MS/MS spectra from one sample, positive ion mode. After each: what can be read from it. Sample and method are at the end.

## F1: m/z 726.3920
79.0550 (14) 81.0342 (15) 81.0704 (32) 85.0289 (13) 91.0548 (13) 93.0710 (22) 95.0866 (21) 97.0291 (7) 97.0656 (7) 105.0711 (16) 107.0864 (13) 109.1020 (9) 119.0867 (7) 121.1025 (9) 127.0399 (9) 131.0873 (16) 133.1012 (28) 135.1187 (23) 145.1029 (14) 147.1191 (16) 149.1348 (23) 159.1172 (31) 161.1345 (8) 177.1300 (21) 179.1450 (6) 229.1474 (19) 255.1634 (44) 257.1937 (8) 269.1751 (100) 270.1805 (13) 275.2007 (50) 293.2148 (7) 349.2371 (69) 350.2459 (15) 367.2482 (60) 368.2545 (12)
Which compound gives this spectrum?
Best ion formula, uncertain: C33H60NO16+. Confidence 0.59. Retention time: 3.7 min.
Assigned peaks: 367.2482 C21H35O5+; 350.2459 C21H34O4+•; 349.2371 C21H33O4+; 275.2007 C18H27O2+; 269.1751 C15H25O4+; 255.1634 C17H21NO+•; 229.1474 C15H19NO+•; 159.1172 C12H15+; 133.1012 C10H13+; 127.0399 C6H7O3+; 109.1020 C8H13+; 107.0864 C8H11+; 97.0656 C6H9O+; 97.0291 C5H5O2+; 95.0866 C7H11+; 91.0548 C7H7+; 85.0289 C4H5O2+; 81.0704 C6H9+; 81.0342 C5H5O+; 79.0550 C6H7+

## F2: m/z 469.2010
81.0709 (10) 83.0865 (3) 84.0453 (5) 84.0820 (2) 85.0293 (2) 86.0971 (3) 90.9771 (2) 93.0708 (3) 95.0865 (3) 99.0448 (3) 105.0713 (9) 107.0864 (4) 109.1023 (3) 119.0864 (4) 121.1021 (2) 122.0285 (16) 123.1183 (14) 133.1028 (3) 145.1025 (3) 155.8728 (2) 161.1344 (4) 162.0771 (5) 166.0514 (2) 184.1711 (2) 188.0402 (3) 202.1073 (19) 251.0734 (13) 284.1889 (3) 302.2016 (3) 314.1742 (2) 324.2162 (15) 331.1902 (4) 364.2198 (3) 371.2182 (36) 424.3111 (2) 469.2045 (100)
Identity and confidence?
By mass alone: 119.0864 C9H11+, 107.0864 C8H11+, 99.0448 C5H7O2+, 95.0865 C7H11+, 93.0708 C7H9+, 86.0971 C5H12N+, 85.0293 C4H5O2+, 84.0453 C4H6NO+, 83.0865 C6H11+, 81.0709 C6H9+. Retention time: 3.7 min.

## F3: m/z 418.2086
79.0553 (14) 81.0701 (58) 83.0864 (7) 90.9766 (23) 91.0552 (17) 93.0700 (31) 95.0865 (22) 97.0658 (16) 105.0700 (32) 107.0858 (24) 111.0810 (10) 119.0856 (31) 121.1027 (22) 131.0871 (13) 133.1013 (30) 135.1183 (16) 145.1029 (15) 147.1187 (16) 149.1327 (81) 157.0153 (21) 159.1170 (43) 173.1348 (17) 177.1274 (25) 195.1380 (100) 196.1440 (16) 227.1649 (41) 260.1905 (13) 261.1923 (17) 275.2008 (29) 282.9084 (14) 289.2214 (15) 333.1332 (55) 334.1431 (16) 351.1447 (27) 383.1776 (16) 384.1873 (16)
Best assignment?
Best ion formula, uncertain: C19H32NO9+. A better scan would help confirm this. Confidence 0.79. Retention time: 3.7 min.
Assigned peaks: 351.1447 C18H23O7+ (CH9NO2 lost); 334.1431 C18H22O6+•; 333.1332 C18H21O6+ (CH11NO3 lost); 275.2008 C18H27O2+ (CH5NO7 lost); 227.1649 C13H23O3+ (C6H9NO6 lost); 195.1380 C12H19O2+; 177.1274 C12H17O+; 159.1170 C12H15+; 149.1327 C11H17+; 133.1013 C10H13+; 119.0856 C9H11+; 111.0810 C7H11O+; 107.0858 C8H11+; 105.0700 C8H9+; 97.0658 C6H9O+; 95.0865 C7H11+; 93.0700 C7H9+; 91.0552 C7H7+; 83.0864 C6H11+; 81.0701 C6H9+; 79.0553 C6H7+

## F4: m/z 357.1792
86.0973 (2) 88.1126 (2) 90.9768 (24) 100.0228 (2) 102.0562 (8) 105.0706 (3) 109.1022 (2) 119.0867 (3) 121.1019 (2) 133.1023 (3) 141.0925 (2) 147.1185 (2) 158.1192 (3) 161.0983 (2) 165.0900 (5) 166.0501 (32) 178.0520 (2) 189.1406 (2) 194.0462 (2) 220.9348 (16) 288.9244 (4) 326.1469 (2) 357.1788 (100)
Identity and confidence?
Ion formula C18H26N2NaO4+; adduct and structure open. This ion alone may not settle the call. Retention time: 3.7 min.

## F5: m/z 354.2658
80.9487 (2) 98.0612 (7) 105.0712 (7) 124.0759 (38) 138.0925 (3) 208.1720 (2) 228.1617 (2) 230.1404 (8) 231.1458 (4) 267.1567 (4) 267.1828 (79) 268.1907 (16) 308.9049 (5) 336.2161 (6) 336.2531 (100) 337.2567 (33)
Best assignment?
Best ion formula, uncertain: C20H36NO4+. Confidence 0.60. Retention time: 3.7 min.
Assigned peaks: 336.2531 C20H34NO3+ (H2O lost); 268.1907 C15H26NO3+ (C5H10O lost); 267.1828 C15H25NO3+•; 124.0759 C7H10NO+

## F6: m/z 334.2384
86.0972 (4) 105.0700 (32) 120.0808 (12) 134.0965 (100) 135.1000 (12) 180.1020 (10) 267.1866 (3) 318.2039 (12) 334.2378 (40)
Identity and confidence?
Formula candidates: C20H32NO3+ 0.84. If right, neutral C20H31NO3, [M+H]+. Assuming C20H32NO3+: peaks explained: 180.1020 C10H14NO2+, 134.0965 C9H12N+, 120.0808 C8H10N+, 105.0700 C8H9+. Retention time: 3.7 min.

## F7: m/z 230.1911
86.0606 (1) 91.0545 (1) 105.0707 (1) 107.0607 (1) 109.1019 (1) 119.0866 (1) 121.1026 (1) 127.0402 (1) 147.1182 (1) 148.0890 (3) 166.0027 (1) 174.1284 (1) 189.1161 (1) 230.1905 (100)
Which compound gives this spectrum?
Losses from the precursor: C4H8 to 174.1284. By mass alone: 174.1284 C12H16N+, 119.0866 C9H11+, 109.1019 C8H13+, 105.0707 C8H9+, 91.0545 C7H7+. Possible markers: 91.0545 (benzyl or tropylium). Retention time: 3.7 min.

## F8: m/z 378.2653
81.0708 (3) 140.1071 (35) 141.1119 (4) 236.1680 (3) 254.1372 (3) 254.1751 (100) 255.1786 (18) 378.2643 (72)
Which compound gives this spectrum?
Best ion formula, uncertain: C22H36NO4+. Confidence 0.73. Retention time: 3.7 min.
Assigned peaks: 378.2643 C22H36NO4+ precursor; 254.1751 C14H24NO3+ (C8H12O lost); 140.1071 C8H14NO+

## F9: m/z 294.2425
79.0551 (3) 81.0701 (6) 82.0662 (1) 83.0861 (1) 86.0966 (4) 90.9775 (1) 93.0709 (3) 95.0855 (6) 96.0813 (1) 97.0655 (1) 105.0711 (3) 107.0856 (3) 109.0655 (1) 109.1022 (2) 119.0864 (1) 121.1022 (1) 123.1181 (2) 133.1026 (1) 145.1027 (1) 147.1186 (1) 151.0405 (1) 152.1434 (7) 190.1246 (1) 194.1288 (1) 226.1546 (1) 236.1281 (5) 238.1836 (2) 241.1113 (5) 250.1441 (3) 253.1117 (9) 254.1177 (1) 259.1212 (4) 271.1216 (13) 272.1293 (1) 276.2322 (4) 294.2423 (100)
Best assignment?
Ion formula C18H32NO2+; adduct and structure open. Retention time: 3.8 min.

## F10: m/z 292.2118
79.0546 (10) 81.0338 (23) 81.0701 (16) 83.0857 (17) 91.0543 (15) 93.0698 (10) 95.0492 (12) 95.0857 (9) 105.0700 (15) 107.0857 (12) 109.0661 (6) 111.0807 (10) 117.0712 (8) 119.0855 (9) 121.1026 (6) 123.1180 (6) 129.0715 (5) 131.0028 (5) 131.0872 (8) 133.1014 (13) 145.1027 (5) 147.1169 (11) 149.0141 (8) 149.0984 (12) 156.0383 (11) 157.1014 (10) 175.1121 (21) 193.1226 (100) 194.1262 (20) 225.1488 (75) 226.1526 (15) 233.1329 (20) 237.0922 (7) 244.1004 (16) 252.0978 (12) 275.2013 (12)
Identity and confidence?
Best ion formula, uncertain: C14H30NO5+. This ion alone may not settle the call. Confidence 0.88. Retention time: 3.9 min.
Assigned peaks: 225.1488 C13H21O3+ (CH9NO2 lost); 193.1226 C12H17O2+ (C2H13NO3 lost); 175.1121 C12H15O+ (C2H15NO4 lost); 157.1014 C12H13+ (C2H17NO5 lost); 147.1169 C11H15+ (C3H15NO5 lost); 133.1014 C10H13+ (C4H17NO5 lost); 119.0855 C9H11+ (C5H19NO5 lost); 111.0807 C7H11O+ (C7H19NO4 lost); 107.0857 C8H11+ (C6H19NO5 lost); 105.0700 C8H9+ (C6H21NO5 lost); 95.0857 C7H11+ (C7H19NO5 lost); 95.0492 C6H7O+ (C8H23NO4 lost); 93.0698 C7H9+ (C7H21NO5 lost); 91.0543 C7H7+; 83.0857 C6H11+; 81.0701 C6H9+; 81.0338 C5H5O+; 79.0546 C6H7+

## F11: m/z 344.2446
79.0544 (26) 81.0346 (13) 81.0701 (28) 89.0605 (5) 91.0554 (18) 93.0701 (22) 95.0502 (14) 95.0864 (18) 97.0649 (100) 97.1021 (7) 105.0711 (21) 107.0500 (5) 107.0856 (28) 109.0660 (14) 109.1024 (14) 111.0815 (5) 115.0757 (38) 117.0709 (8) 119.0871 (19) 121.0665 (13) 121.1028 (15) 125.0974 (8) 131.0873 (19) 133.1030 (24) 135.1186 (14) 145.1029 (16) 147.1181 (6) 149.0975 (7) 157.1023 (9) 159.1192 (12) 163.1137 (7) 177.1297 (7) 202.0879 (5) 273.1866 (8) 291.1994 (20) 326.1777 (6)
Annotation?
Best ion formula, uncertain: C18H34NO5+. A better scan would help confirm this. Confidence 0.84. Retention time: 3.9 min.
Assigned peaks: 273.1866 C18H25O2+ (H9NO3 lost); 157.1023 C12H13+ (C6H21NO5 lost); 117.0709 C9H9+; 115.0757 C6H11O2+; 111.0815 C7H11O+; 107.0856 C8H11+; 107.0500 C7H7O+; 97.1021 C7H13+; 97.0649 C6H9O+; 95.0864 C7H11+; 93.0701 C7H9+; 81.0701 C6H9+; 79.0544 C6H7+

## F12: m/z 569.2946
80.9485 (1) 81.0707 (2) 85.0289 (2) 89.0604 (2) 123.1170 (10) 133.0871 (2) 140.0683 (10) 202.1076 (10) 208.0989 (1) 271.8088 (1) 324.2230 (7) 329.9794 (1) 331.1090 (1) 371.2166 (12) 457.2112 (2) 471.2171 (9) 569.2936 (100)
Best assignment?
Best ion formula, uncertain: C27H46NaO11+. This ion alone may not settle the call. Retention time: 4.0 min.

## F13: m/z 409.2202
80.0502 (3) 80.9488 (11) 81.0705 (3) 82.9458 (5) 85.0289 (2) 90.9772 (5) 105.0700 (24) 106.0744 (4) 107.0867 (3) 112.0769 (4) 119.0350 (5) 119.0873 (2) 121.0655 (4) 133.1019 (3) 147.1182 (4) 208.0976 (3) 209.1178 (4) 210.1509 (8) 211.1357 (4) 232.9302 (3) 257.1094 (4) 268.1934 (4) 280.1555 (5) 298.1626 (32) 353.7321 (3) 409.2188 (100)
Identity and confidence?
By mass alone: 133.1019 C10H13+, 121.0655 C8H9O+, 105.0700 C8H9+, 85.0289 C4H5O2+, 81.0705 C6H9+, 80.0502 C5H6N+. Retention time: 4.0 min.

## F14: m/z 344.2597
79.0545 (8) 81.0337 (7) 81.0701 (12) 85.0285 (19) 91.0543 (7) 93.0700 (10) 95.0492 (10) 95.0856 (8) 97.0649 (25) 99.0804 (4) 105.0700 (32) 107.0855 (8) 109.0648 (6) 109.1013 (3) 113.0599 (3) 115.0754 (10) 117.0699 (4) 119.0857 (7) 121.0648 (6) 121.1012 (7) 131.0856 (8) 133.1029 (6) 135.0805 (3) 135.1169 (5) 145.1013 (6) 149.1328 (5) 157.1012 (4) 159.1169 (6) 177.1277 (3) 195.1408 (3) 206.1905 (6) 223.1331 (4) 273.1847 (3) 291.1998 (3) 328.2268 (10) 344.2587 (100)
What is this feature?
Best ion formula, uncertain: C22H34NO2+. A better scan would help confirm this. Confidence 0.71. Retention time: 4.0 min.
Assigned peaks: 344.2587 C22H34NO2+ precursor; 328.2268 C21H30NO2+ (CH4 lost); 273.1847 C18H25O2+ (C4H9N lost); 206.1905 C14H24N+ (C8H10O2 lost); 177.1277 C12H17O+ (C10H17NO lost); 159.1169 C12H15+ (C10H19NO2 lost); 157.1012 C12H13+ (C10H21NO2 lost); 149.1328 C11H17+ (C11H17NO2 lost); 145.1013 C11H13+ (C11H21NO2 lost); 135.1169 C10H15+; 135.0805 C9H11O+; 131.0856 C10H11+; 121.0648 C8H9O+; 119.0857 C9H11+; 117.0699 C9H9+; 115.0754 C6H11O2+; 113.0599 C6H9O2+; 109.1013 C8H13+; 109.0648 C7H9O+; 107.0855 C8H11+; 105.0700 C8H9+; 99.0804 C6H11O+; 97.0649 C6H9O+; 95.0856 C7H11+; 95.0492 C6H7O+; 93.0700 C7H9+; 91.0543 C7H7+; 85.0285 C4H5O2+; 81.0701 C6H9+; 81.0337 C5H5O+; 79.0545 C6H7+

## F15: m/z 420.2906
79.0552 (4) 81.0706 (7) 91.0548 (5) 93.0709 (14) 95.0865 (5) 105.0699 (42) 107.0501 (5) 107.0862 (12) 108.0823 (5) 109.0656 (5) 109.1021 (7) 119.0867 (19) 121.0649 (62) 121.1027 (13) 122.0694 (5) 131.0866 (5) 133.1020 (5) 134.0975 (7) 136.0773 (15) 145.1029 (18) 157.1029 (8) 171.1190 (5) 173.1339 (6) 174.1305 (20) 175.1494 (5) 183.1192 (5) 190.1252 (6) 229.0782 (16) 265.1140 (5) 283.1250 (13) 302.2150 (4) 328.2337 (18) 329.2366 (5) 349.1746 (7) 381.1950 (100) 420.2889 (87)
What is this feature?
Ion formula C28H38NO2+; adduct and structure open. Retention time: 4.1 min.

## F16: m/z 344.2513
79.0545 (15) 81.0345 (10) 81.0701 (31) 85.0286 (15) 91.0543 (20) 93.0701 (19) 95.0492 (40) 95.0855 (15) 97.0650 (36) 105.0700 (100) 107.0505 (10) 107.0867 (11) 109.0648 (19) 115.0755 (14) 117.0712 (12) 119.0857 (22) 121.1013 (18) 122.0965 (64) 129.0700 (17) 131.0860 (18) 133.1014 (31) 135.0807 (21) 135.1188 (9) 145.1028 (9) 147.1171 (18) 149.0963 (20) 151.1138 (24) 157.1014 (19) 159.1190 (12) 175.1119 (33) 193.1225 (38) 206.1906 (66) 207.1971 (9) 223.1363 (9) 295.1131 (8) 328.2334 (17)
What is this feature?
By mass alone: 133.1014 C10H13+, 131.0860 C10H11+, 129.0700 C10H9+, 122.0965 C8H12N+, 119.0857 C9H11+, 105.0700 C8H9+, 95.0855 C7H11+, 93.0701 C7H9+, 91.0543 C7H7+, 85.0286 C4H5O2+, 81.0701 C6H9+, 81.0345 C5H5O+, 79.0545 C6H7+. Possible markers: 91.0543 (benzyl or tropylium). Retention time: 4.1 min.

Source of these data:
Source: Zea mays
MS platform: Q-Exactive
Preparation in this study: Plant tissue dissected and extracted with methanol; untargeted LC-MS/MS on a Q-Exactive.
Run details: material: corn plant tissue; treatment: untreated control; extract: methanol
Project: Corn-Bacillus Interaction V
MassIVE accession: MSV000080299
